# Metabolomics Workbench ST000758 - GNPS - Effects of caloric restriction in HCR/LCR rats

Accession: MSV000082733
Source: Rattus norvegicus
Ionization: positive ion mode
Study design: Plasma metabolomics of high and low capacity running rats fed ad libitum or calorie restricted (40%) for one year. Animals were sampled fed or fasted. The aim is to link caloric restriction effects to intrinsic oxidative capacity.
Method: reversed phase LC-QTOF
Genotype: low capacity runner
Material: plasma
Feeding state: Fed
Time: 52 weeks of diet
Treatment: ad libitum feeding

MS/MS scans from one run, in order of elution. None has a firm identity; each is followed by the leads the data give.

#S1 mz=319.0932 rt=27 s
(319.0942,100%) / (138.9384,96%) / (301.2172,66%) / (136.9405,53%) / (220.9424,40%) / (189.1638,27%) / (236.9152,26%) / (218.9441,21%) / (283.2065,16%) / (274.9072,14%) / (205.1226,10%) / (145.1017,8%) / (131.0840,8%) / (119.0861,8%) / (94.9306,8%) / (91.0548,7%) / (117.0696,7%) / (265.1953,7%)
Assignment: By mass alone: 145.1017 C11H13+, 119.0861 C9H11+, 117.0696 C9H9+, 91.0548 C7H7+. No confident formula. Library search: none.

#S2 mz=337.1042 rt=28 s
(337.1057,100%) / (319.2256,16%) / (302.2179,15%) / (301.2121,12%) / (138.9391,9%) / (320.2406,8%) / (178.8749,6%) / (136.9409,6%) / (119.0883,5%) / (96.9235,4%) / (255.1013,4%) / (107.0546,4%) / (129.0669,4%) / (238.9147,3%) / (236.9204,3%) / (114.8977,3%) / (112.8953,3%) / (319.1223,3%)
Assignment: Ion formula probably C18H18NaO5+. Another ion of the same compound would help confirm this.

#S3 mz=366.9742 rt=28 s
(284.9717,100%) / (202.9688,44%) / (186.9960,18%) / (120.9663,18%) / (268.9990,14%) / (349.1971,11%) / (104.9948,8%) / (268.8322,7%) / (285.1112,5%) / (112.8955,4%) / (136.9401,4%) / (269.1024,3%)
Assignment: Reads as inorganic or metal-containing ion.

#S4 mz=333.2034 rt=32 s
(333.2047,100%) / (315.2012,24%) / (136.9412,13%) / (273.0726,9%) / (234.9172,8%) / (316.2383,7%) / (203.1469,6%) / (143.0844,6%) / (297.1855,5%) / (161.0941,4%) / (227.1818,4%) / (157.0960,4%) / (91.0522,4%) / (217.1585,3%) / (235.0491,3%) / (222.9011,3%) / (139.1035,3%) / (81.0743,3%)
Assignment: Composition C18H30NaO4+; not identified further. Another ion of the same compound would help confirm this.

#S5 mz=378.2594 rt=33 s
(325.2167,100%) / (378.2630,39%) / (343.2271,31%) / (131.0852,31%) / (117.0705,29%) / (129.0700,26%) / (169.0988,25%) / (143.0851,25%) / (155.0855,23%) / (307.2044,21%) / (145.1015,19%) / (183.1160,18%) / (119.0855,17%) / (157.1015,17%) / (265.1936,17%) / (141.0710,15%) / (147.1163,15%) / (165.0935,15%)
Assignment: By mass alone: 157.1015 C12H13+, 155.0855 C12H11+, 145.1015 C11H13+, 143.0851 C11H11+, 141.0710 C11H9+, 131.0852 C10H11+, 129.0700 C10H9+, 119.0855 C9H11+, 117.0705 C9H9+. No confident formula. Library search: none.

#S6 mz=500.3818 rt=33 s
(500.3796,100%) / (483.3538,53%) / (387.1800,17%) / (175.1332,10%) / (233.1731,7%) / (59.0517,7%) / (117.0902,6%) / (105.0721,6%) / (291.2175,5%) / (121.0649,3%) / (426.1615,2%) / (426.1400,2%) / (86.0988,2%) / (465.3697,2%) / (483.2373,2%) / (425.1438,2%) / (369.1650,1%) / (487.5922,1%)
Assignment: Tentatively PPG (8), CC(O)COC(C)COC(C)COC(C)COC(C)COC(C)COC(C)COC(C)CO or a related isomer (C24H50O9, [M+NH4]+). A better scan would help confirm this.
Chance of each structure for C24H50O9 [M+NH4]+: PPG (8), CC(O)COC(C)COC(C)COC(C)COC(C)COC(C)COC(C)COC(C)CO 0.14; CC(O)COC(C)COC(C)COC(C)COCC(C)OCC(C)OCC(C)OCC(C)O 0.05; OCCCOCCCOCCCOCCCOCCCOCCCOCCCOCCCO 0.04; none of these 0.77
Peak assignments: 500.3796 = precursor; 483.3538 = C24H51O9+ (loss of NH3); 175.1332 = C9H19O3+; 121.0649 = C8H9O+; 117.0902 = C6H13O2+

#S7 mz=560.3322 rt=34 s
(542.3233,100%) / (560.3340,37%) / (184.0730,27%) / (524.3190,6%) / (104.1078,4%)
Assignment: Probably LPC 20:4;O, C28H50NO8P, as [M+H]+. A better scan would help confirm this.
Peak assignments: 560.3340 = precursor; 542.3233 = C28H49NO7P+ (loss of H2O); 184.0730 = C5H15NO4P+; 104.1078 = C5H14NO+

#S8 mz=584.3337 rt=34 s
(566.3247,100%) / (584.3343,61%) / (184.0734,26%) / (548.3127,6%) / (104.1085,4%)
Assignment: A weak lead: LPC 22:6;O, C30H50NO8P, [M+H]+.
Peak assignments: 584.3343 = precursor; 566.3247 = C30H49NO7P+ (loss of H2O); 548.3127 = C30H47NO6P+ (loss of 2 H2O); 184.0734 = C5H15NO4P+

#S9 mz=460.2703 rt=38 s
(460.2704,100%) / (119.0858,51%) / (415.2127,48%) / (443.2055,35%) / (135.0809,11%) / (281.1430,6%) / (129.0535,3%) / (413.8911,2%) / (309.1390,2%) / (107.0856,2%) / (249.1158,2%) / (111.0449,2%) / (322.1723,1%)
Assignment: Ion formula probably C26H38NO6+.
Peak assignments: 460.2704 = precursor; 415.2127 = C24H31O6+ (loss of C2H7N); 281.1430 = C18H19NO2+•; 135.0809 = C9H11O+; 119.0858 = C9H11+; 107.0856 = C8H11+

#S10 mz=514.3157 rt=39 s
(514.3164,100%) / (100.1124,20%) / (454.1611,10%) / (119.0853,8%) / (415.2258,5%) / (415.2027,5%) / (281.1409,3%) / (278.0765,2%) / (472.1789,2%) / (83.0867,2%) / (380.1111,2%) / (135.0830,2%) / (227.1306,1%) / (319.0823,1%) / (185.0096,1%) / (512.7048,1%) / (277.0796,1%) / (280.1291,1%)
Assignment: By mass alone: 119.0853 C9H11+, 100.1124 C6H14N+, 83.0867 C6H11+. No confident formula. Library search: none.

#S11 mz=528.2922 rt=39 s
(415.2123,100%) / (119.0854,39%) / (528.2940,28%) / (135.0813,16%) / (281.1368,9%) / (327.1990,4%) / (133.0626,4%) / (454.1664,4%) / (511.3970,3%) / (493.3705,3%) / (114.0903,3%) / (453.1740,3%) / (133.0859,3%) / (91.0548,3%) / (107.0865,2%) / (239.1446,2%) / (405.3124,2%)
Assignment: By mass alone: 135.0813 C9H11O+, 119.0854 C9H11+. No confident formula. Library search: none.

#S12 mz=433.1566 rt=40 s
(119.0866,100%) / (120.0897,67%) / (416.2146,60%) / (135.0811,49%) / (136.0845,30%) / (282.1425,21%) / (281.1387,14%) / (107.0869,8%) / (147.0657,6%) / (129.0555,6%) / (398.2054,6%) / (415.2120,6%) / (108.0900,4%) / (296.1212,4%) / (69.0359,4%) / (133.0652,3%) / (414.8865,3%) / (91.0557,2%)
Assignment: By mass alone: 135.0811 C9H11O+, 129.0555 C6H9O3+, 119.0866 C9H11+. No confident formula. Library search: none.

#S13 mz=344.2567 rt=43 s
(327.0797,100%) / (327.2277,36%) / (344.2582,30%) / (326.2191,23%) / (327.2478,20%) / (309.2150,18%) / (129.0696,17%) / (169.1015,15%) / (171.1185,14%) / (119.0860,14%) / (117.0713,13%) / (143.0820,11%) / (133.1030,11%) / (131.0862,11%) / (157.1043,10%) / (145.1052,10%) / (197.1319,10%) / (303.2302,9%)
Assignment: Ion formula probably C22H34NO2+. A better scan would help confirm this.

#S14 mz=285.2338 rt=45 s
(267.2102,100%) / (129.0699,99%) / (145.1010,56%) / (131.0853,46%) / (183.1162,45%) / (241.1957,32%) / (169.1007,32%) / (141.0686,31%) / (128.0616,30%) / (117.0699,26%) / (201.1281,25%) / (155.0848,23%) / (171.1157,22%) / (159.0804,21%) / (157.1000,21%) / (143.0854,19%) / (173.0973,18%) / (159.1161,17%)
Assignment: By mass alone: 145.1010 C11H13+, 143.0854 C11H11+, 131.0853 C10H11+, 129.0699 C10H9+, 117.0699 C9H9+. No confident formula. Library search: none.

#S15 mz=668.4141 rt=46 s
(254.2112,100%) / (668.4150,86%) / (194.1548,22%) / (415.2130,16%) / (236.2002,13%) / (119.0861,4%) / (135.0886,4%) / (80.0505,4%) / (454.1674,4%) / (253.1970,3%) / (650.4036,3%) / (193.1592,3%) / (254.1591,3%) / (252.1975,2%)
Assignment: Candidate ion formulas, none certain: C39H58NO8+ (81% of fragment height). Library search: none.

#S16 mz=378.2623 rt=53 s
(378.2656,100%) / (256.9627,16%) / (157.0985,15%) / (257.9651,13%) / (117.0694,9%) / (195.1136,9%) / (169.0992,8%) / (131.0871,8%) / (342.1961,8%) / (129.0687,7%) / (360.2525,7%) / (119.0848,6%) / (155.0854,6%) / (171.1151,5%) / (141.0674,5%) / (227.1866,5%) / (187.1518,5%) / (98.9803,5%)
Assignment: Ion formula probably C22H36NO4+.

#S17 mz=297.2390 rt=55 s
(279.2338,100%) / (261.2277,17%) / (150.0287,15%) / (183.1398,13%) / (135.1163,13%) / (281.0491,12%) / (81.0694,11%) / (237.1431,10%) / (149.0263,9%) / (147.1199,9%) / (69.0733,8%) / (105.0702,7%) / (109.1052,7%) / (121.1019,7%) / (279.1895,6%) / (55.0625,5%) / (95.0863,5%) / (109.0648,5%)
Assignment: By mass alone: 95.0863 C7H11+, 81.0694 C6H9+. No confident formula. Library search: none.

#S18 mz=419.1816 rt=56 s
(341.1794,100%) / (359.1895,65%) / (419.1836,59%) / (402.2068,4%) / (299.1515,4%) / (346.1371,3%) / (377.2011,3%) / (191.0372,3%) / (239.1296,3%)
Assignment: Ion formula probably C24H28NaO5+. Another ion of the same compound would help confirm this. Some main peaks are unassigned, so the spectrum may be mixed.

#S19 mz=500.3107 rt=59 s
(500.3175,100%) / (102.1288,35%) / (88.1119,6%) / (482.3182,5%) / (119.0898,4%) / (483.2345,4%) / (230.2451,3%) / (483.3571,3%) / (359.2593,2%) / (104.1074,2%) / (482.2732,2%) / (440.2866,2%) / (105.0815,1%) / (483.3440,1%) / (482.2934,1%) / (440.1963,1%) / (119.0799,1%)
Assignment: By mass alone: 104.1074 C5H14NO+, 102.1288 C6H16N+, 88.1119 C5H14N+. No confident formula. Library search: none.

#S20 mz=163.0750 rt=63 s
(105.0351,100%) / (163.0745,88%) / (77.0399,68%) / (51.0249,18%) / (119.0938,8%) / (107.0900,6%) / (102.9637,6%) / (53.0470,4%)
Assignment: Ion formula probably C10H11O2+. May be an in-source fragment.

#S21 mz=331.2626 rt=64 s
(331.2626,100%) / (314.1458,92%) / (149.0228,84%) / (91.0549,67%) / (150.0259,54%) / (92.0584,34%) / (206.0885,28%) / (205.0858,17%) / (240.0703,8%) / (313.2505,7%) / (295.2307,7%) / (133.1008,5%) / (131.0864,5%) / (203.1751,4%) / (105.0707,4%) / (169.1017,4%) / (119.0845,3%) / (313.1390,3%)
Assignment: By mass alone: 133.1008 C10H13+, 91.0549 C7H7+. No confident formula. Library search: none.

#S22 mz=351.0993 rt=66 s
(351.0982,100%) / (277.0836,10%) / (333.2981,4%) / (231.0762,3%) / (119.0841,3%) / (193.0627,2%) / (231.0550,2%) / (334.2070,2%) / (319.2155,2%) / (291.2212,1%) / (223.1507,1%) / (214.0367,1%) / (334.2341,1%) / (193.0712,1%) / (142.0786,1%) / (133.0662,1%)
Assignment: Composition C19H20KO4+; not identified further. Another ion of the same compound would help confirm this.

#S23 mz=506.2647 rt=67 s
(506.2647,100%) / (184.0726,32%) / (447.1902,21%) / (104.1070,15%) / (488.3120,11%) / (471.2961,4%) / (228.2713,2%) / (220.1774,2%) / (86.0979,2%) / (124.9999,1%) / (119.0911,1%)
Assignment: Probably LPC 14:0, C22H46NO7P, as [M+K]+.
Peak assignments: 506.2647 = precursor; 447.1902 = C19H37KO7P+ (loss of C3H9N); 104.1070 = C5H14NO+

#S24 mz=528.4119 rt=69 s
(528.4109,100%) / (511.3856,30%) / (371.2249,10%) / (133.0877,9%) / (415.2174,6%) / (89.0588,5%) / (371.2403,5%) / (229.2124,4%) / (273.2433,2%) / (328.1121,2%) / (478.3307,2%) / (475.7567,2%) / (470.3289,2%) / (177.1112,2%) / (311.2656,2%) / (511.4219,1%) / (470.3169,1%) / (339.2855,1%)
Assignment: Ion formula probably C26H58NO9+. A better scan would help confirm this.
Peak assignments: 528.4109 = precursor; 511.3856 = C26H55O9+ (loss of NH3); 273.2433 = C16H33O3+; 177.1112 = C8H17O4+; 89.0588 = C4H9O2+

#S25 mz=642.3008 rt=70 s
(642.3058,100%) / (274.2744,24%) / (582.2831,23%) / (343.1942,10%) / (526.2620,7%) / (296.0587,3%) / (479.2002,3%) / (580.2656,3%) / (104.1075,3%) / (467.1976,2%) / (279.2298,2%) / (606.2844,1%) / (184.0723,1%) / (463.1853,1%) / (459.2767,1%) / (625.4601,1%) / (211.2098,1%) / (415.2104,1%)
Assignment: Ion formula probably C38H44NO8+. Another ion of the same compound would help confirm this.
Peak assignments: 642.3058 = precursor; 606.2844 = C38H40NO6+ (loss of 2 H2O); 582.2831 = C36H40NO6+ (loss of C2H4O2); 526.2620 = C33H36NO5+; 479.2002 = C35H27O2+; 415.2104 = C24H31O6+; 343.1942 = C24H25NO+•; 104.1075 = C5H14NO+
